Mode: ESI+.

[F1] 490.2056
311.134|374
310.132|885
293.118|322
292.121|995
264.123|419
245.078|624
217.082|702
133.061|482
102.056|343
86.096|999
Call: Fragments with one fitting formula: 86.096 C5H12N+. No formula scored well. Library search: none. Elutes at 1.1 min.

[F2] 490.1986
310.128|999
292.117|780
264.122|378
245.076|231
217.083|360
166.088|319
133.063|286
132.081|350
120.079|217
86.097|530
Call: Fragments with one fitting formula: 132.081 C9H10N+, 86.097 C5H12N+. No formula scored well. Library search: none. Elutes at 1.2 min.

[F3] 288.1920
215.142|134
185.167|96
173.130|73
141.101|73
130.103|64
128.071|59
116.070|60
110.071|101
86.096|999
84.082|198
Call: Ion formula probably C13H26N3O4+. Elutes at 1.2 min.
Candidates for C13H25N3O4 [M+H]+, with the chance of each: 0.14 Gly-Ile-Val, CCC(C)C(NC(=O)CN)C(=O)NC(C(=O)O)C(C)C; 0.05 Val-Ile-Gly, CCC(C)C(NC(=O)C(N)C(C)C)C(=O)NCC(=O)O; 0.04 Ile-Gly-Val, CCC(C)C(N)C(=O)NCC(=O)NC(C(=O)O)C(C)C; 0.04 Leu-Gly-Val, CC(C)CC(N)C(=O)NCC(=O)NC(C(=O)O)C(C)C; 0.73 other
Peaks: 215.142 C13H17N3+•; 141.101 C7H13N2O+ loss of C6H13NO3; 128.071 C6H10NO2+ loss of C7H16N2O2; 116.070 C5H10NO2+ loss of C8H16N2O2; 110.071 C5H8N3+ loss of C8H18O4; 86.096 C5H12N+; 84.082 C5H10N+

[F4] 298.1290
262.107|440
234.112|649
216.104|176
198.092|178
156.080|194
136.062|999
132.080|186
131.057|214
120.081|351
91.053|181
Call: Ion C14H20NO6+, likely [M+H]+ of C14H19NO6; structure open. Class: Carboxylic acids and derivatives. Elutes at 1.2 min.
Candidates for C14H19NO6 [M+H]+, with the chance of each: 0.38 O=C(O)C(Cc1ccccc1)NCC1(O)OCC(O)C1O; 0.03 O=CC(O)C(O)C(O)CNC(Cc1ccccc1)C(=O)O (in silico); 0.59 other
Peaks: 262.107 C14H16NO4+ loss of 2 H2O; 234.112 C13H16NO3+ loss of CH2O2 + H2O; 198.092 C13H12NO+ loss of CH8O5; 156.080 C11H10N+ loss of C3H10O6; 132.080 C9H10N+ loss of C5H10O6; 120.081 C8H10N+ loss of C6H10O6

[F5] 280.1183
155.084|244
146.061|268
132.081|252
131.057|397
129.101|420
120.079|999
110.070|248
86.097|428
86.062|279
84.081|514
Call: Ion formula C14H18NO5+; adduct and structure open. This scan alone may not settle the call. Some main peaks are unassigned, so the spectrum may be mixed. Elutes at 1.2 min.

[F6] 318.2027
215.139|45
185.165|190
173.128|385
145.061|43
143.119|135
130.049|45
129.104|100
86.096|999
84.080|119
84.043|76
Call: Ion C14H28N3O5+, likely [M+H]+ of C14H27N3O5; structure open. Elutes at 1.2 min.
Candidates for C14H27N3O5 [M+H]+, with the chance of each: 0.07 Val-Leu-Ser, CC(C)CC(NC(=O)C(N)C(C)C)C(=O)NC(CO)C(=O)O; 0.04 Leu-Ser-Val, CC(C)CC(N)C(=O)NC(CO)C(=O)NC(C(=O)O)C(C)C; 0.04 Ser-Leu-Val, CC(C)CC(NC(=O)C(N)CO)C(=O)NC(C(=O)O)C(C)C; 0.03 Val-Ile-Ser, CCC(C)C(NC(=O)C(N)C(C)C)C(=O)NC(CO)C(=O)O; 0.82 other
Peaks: 215.139 C10H19N2O3+ loss of C4H9NO2; 185.165 C10H21N2O+ loss of C4H7NO4; 173.128 C8H17N2O2+ loss of C6H11NO3; 145.061 C5H9N2O3+ loss of C9H19NO2; 143.119 C7H15N2O+ loss of C7H13NO4; 86.096 C5H12N+

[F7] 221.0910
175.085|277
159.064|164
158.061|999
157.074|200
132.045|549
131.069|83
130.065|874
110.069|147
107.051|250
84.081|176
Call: Ion C11H13N2O3+, likely [M+H]+ of C11H12N2O3; structure open. This scan alone may not settle the call. Elutes at 1.2 min.
Candidates for C11H12N2O3 [M+H]+, with the chance of each: 0.45 Oxindolylalanine, NC(CC1C(=O)Nc2ccccc21)C(=O)O; 0.55 other
Peaks: 158.061 C10H8NO+ loss of CH5NO2; 132.045 C8H6NO+ loss of C3H7NO2; 130.065 C9H8N+ loss of C2H5NO3; 84.081 C5H10N+ loss of C6H3NO3

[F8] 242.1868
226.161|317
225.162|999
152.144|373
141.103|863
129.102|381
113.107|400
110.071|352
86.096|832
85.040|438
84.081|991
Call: Ion C12H24N3O2+, likely [M+H]+ of C12H23N3O2; structure open. Class: Carboxylic acids and derivatives. Elutes at 1.3 min.
Candidates for C12H23N3O2 [M+H]+, with the chance of each: 0.27 3-(4-aminobutyl)-6-(2-methylpropyl)piperazine-2,5-dione, CC(C)CC1NC(=O)C(CCCCN)NC1=O; 0.08 3-(4-aminobutyl)-6-[(2S)-butan-2-yl]piperazine-2,5-dione, CCC(C)C1NC(=O)C(CCCCN)NC1=O (in silico); 0.65 other
Peaks: 152.144 C10H18N+ loss of C2H6N2O2; 129.102 C6H13N2O+ loss of C6H11NO; 113.107 C6H13N2+ loss of C6H11NO2; 110.071 C5H8N3+ loss of C7H16O2; 86.096 C5H12N+ loss of C7H12N2O2; 85.040 C3H5N2O+ loss of C9H19NO; 84.081 C5H10N+ loss of C7H14N2O2

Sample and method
Sample origin: Gardnerella vaginalis
Mass spectrometer: maXis
Sample metadata: strain: Gardnerella vaginalis JCP8151B; method: polar C18 reverse phase, positive ESI, maXis Q-ToF; medium: reinforced clostridial medium with bile salts; time: 72 h anaerobic incubation; extract: methanol; material: bacterial culture
Title: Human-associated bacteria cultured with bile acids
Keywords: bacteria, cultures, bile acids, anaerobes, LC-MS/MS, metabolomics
